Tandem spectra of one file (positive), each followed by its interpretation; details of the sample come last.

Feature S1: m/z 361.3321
89.060;100.0|151.096;46.9 C6H15O4+|149.107;32.2|173.137;14.2|85.100;13.9 C6H13+|345.325;13.7|163.118;12.9|113.129;11.3|287.254;10.3|345.179;10.1|133.085;9.8|95.081;8.5|119.072;8.5|124.162;8.2|178.015;7.7|175.130;7.5|343.294;7.5|200.897;7.0
-> Likely formula C21H44O4 ([M+H]+, ion C21H45O4+). Likely class: Organooxygen compounds. Estimated probability 0.83. RT = 371 s.
Ranked candidates for C21H44O4 [M+H]+: 0.48 2-[2-(2-pentadecoxyethoxy)ethoxy]ethanol, CCCCCCCCCCCCCCCOCCOCCOCCO; 0.03 1-[2-[2-(2-pentoxyethoxy)ethoxy]ethoxy]decane, CCCCCCCCCCOCCOCCOCCOCCCCC; 0.03 1-[2-[2-(2-heptoxyethoxy)ethoxy]ethoxy]octane, CCCCCCCCOCCOCCOCCOCCCCCCC; 0.46 none of these

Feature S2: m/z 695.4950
311.296;100.0 C20H39O2+|312.299;17.2|681.518;8.1|89.060;4.8 C4H9O2+|133.086;4.6 C6H13O3+|177.114;2.8|682.518;2.4|443.374;1.6|103.040;1.2|355.320;1.2|313.299;1.1|221.139;1.0
-> [M+H]+ of C36H70O12; probably CCCCCCCCCCCCCCCCCC(=O)OCCOCCOCCOCCOCCOCCOCCOCCOCC(=O)O or a near isomer. Likely class: Carboxylic acids and derivatives. Estimated probability 0.71. RT = 374 s.
Ranked candidates for C36H70O12 [M+H]+: 0.71 CCCCCCCCCCCCCCCCCC(=O)OCCOCCOCCOCCOCCOCCOCCOCCOCC(=O)O; 0.29 none of these

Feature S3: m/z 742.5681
311.295;100.0 C20H39O2+|312.301;18.0|133.086;8.5 C6H13O3+|681.514;8.2 C36H73O11+|89.060;5.1 C4H9O2+|742.571;4.0 precursor|177.114;3.5|313.304;2.6|682.523;2.2|95.087;1.7|725.545;1.7|443.382;1.4|637.497;1.2|441.377;1.2|355.326;1.1
-> Tentatively CCCCCCCCCCCCCCCCCC(=O)OCCOCCOCCOCCOCCOCCOCCOCCOCCOCCO or a related isomer (C38H76O12, [M+NH4]+). Likely class: Fatty Acyls. Estimated probability 0.69. RT = 375 s.
Ranked candidates for C38H76O12 [M+NH4]+: 0.69 CCCCCCCCCCCCCCCCCC(=O)OCCOCCOCCOCCOCCOCCOCCOCCOCCOCCO; 0.31 none of these

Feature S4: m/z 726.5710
311.294;100.0 C20H39O2+|312.297;42.4|726.567;36.7 precursor|723.465;22.8|133.088;19.1|89.061;12.0|429.374;9.7|95.085;9.2 C7H11+|345.274;9.0|489.396;8.6|313.285;8.5|681.517;8.3 C36H73O11+|93.068;7.3|135.118;7.3 C10H15+|313.307;6.8|131.073;6.7|87.043;6.6|283.258;6.5
-> Likely formula C38H76O11 ([M+NH4]+, ion C38H80NO11+). Likely class: Fatty Acyls. This scan alone may not settle the call. Estimated probability 0.87. RT = 378 s.
Ranked candidates for C38H76O11 [M+NH4]+: 0.39 CCCCCCCCCCCCCCCCCC(=O)OCCOCCOCCOCCOCCOCCOCCOCCOCCOCC; 0.08 CCCCCCCCCCCCOCCOCCOCCOCCOCCOCCOCCOCCOCCOC(=O)CCCCCCC; 0.07 CCCCCCCCC=CCCCCCCCCOCCOCCOCCOCCOCCOCCOCCOCCOCCOCCO; 0.03 CCCCCCCCCCCC(=O)OCCOCCOCCOCCOCCOCCOCCOCCOCCOCCCCCCCC; 0.43 none of these

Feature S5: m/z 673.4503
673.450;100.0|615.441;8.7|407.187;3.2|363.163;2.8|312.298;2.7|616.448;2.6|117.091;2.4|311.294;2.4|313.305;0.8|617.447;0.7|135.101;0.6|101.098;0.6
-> Ion formula C34H66NaO11+; adduct and structure open. This scan alone may not settle the call. RT = 378 s

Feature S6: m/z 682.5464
311.295;100.0 C20H39O2+|682.546;61.5 precursor|312.299;26.7|133.087;7.7|637.493;6.0 C34H69O10+|89.061;5.0|177.117;4.7|638.497;2.8|679.462;2.7|355.320;1.9|680.489;1.8|87.044;1.7|508.506;1.5|178.114;1.3|309.281;1.2|356.327;1.2|149.029;1.2|680.439;1.2
-> Tentatively CCCCCCCCCCCCCCCCCC(=O)OCCOCCOCCOCCOCCOCCOCCOCCOCC or a related isomer (C36H72O10, [M+NH4]+). Likely class: Fatty Acyls. Estimated probability 0.67. RT = 380 s.
Ranked candidates for C36H72O10 [M+NH4]+: 0.67 CCCCCCCCCCCCCCCCCC(=O)OCCOCCOCCOCCOCCOCCOCCOCCOCC; 0.04 CCCCCCCCC=CCCCCCCCCOCCOCCOCCOCCOCCOCCOCCOCCOCCO; 0.29 none of these

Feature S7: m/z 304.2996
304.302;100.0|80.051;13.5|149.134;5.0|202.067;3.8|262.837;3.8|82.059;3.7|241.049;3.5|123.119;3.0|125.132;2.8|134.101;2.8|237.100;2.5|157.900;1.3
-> Ion formula C21H38N+; adduct and structure open. RT = 382 s

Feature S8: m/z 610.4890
311.295;100.0 C20H39O2+|312.299;18.7|593.463;10.3 C32H65O9+|610.490;5.5 precursor|133.087;4.8|89.060;4.0|594.466;3.1|177.113;2.6|313.302;1.8|443.374;1.1
-> Tentatively CCCCCCCCCCCCCCCCCC(=O)OCCOCCOCCOCCOCCOCCOCCO or a related isomer (C32H64O9, [M+NH4]+). Likely class: Fatty Acyls. Estimated probability 0.58. RT = 385 s.
Ranked candidates for C32H64O9 [M+NH4]+: 0.58 CCCCCCCCCCCCCCCCCC(=O)OCCOCCOCCOCCOCCOCCOCCO; 0.42 none of these

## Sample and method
Organism or sample type: Homo sapiens
Instrument: maXis
Preparation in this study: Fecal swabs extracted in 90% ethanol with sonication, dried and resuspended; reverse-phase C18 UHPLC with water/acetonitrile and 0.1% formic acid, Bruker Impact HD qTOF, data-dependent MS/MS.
Extract: 90% ethanol
Material: feces (swab extract)
Project: AMG 500 09202016
